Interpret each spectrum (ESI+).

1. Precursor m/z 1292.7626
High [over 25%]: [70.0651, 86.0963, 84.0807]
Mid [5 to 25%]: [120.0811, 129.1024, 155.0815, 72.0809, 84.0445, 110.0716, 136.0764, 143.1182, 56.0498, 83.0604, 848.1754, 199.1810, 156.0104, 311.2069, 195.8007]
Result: Small ions: 155.0815 C7H11N2O2+, 143.1182 C7H15N2O+, 129.1024 C6H13N2O+, 120.0811 C8H10N+, 86.0963 C5H12N+, 84.0807 C5H10N+, 84.0445 C4H6NO+, 83.0604 C4H7N2+, 72.0809 C4H10N+, 70.0651 C4H8N+, 56.0498 C3H6N+. Possible markers: 120.0811 (phenylalanine immonium), 86.0963 (leucine or isoleucine immonium), 84.0807 (lysine or pipecolate immonium). RT 295 s.

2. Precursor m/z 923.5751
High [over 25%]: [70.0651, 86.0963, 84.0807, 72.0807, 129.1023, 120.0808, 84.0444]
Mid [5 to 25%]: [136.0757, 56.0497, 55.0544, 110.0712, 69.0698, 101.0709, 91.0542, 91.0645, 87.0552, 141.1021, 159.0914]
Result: Small ions: 159.0914 C10H11N2+, 141.1021 C7H13N2O+, 136.0757 C8H10NO+, 129.1023 C6H13N2O+, 120.0808 C8H10N+, 110.0712 C5H8N3+, 101.0709 C4H9N2O+, 91.0542 C7H7+, 87.0552 C3H7N2O+, 86.0963 C5H12N+, 84.0807 C5H10N+, 84.0444 C4H6NO+, 72.0807 C4H10N+, 70.0651 C4H8N+, 69.0698 C5H9+, 56.0497 C3H6N+, 55.0544 C4H7+. Possible markers: 136.0757 (tyrosine immonium), 120.0808 (phenylalanine immonium), 110.0712 (histidine immonium). RT 296 s.

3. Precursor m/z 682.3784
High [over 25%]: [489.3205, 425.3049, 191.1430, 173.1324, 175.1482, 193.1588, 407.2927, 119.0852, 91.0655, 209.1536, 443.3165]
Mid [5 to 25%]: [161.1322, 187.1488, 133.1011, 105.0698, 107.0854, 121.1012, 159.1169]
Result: C35H56NO12+; most likely C35H52O12 as [M+NH4]+. No structure assigned. RT 299 s.
Assigned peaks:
- 105.0698 C8H9+
- 107.0854 C8H11+
- 119.0852 C9H11+
- 121.1012 C9H13+
- 133.1011 C10H13+
- 159.1169 C12H15+
- 161.1322 C12H17+
- 173.1324 C13H17+
- 175.1482 C13H19+
- 187.1488 C14H19+
- 191.1430 C13H19O+
- 193.1588 C13H21O+
- 209.1536 C13H21O2+
- 407.2927 C28H39O2+
- 425.3049 C28H41O3+
- 443.3165 C28H43O4+
- 489.3205 C29H45O6+

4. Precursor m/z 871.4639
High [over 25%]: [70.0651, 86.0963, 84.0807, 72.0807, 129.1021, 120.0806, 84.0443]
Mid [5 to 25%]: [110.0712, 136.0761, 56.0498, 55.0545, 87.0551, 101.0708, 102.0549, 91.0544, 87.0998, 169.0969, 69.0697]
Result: Small ions: 169.0969 C8H13N2O2+, 136.0761 C8H10NO+, 129.1021 C6H13N2O+, 120.0806 C8H10N+, 110.0712 C5H8N3+, 102.0549 C4H8NO2+, 101.0708 C4H9N2O+, 91.0544 C7H7+, 87.0551 C3H7N2O+, 86.0963 C5H12N+, 84.0807 C5H10N+, 84.0443 C4H6NO+, 72.0807 C4H10N+, 70.0651 C4H8N+, 69.0697 C5H9+, 56.0498 C3H6N+, 55.0545 C4H7+. Possible markers: 136.0761 (tyrosine immonium), 120.0806 (phenylalanine immonium), 110.0712 (histidine immonium). RT 296 s.

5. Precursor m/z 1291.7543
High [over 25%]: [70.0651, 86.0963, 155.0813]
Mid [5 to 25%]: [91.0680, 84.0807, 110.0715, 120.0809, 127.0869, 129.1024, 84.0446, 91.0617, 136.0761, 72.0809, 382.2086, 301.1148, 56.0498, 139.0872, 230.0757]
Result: Small ions: 155.0813 C7H11N2O2+, 136.0761 C8H10NO+, 129.1024 C6H13N2O+, 127.0869 C6H11N2O+, 120.0809 C8H10N+, 110.0715 C5H8N3+, 86.0963 C5H12N+, 84.0807 C5H10N+, 84.0446 C4H6NO+, 72.0809 C4H10N+, 70.0651 C4H8N+, 56.0498 C3H6N+. Possible markers: 86.0963 (leucine or isoleucine immonium), 84.0807 (lysine or pipecolate immonium), 70.0651 (proline immonium). RT 295 s.

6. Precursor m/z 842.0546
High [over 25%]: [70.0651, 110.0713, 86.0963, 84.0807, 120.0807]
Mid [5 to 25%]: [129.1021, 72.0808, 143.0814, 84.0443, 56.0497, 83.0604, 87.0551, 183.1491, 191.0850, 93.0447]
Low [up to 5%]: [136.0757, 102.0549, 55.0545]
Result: Small ions: 143.0814 C6H11N2O2+, 129.1021 C6H13N2O+, 120.0807 C8H10N+, 110.0713 C5H8N3+, 93.0447 C5H5N2+, 87.0551 C3H7N2O+, 86.0963 C5H12N+, 84.0807 C5H10N+, 84.0443 C4H6NO+, 83.0604 C4H7N2+, 72.0808 C4H10N+, 70.0651 C4H8N+, 56.0497 C3H6N+. Possible markers: 120.0807 (phenylalanine immonium), 110.0713 (histidine immonium), 86.0963 (leucine or isoleucine immonium). RT 294 s.

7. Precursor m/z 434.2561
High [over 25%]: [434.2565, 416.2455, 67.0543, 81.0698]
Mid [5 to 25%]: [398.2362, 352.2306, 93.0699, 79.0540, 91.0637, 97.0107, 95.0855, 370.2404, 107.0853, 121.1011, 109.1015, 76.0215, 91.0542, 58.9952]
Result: Tentative composition C21H40NO6S+. RT 295 s.
Assigned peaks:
- 58.9952 C2H3S+
- 67.0543 C5H7+
- 76.0215 C2H6NS+
- 79.0540 C6H7+
- 81.0698 C6H9+
- 91.0542 C7H7+
- 93.0699 C7H9+
- 95.0855 C7H11+
- 97.0107 C5H5S+
- 107.0853 C8H11+
- 109.1015 C8H13+
- 121.1011 C9H13+
- 352.2306 C20H34NO2S+ (loss of CH6O4)
- 370.2404 C20H36NO3S+ (loss of CH2O2 + H2O)
- 398.2362 C21H36NO4S+ (loss of 2 H2O)
- 416.2455 C21H38NO5S+ (loss of H2O)
- 434.2565 C21H40NO6S+ precursor

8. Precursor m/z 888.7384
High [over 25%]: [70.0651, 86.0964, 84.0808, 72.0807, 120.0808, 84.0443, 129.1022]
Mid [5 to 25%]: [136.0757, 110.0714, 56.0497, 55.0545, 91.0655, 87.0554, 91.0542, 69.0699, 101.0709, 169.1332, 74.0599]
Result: Small ions: 169.1332 C9H17N2O+, 136.0757 C8H10NO+, 129.1022 C6H13N2O+, 120.0808 C8H10N+, 110.0714 C5H8N3+, 101.0709 C4H9N2O+, 91.0542 C7H7+, 87.0554 C3H7N2O+, 86.0964 C5H12N+, 84.0808 C5H10N+, 84.0443 C4H6NO+, 74.0599 C3H8NO+, 72.0807 C4H10N+, 70.0651 C4H8N+, 69.0699 C5H9+, 56.0497 C3H6N+, 55.0545 C4H7+. Possible markers: 136.0757 (tyrosine immonium), 120.0808 (phenylalanine immonium), 110.0714 (histidine immonium). RT 297 s.

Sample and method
Organism or sample type: Mus musculus
Instrument: Q Exactive
Preparation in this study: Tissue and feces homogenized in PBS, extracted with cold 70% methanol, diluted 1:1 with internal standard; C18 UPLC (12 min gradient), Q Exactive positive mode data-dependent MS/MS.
Sample metadata: material: jejunum; genotype: Baat knockout; extract: 70% methanol
Title: BAAT knockout mouse metabolome
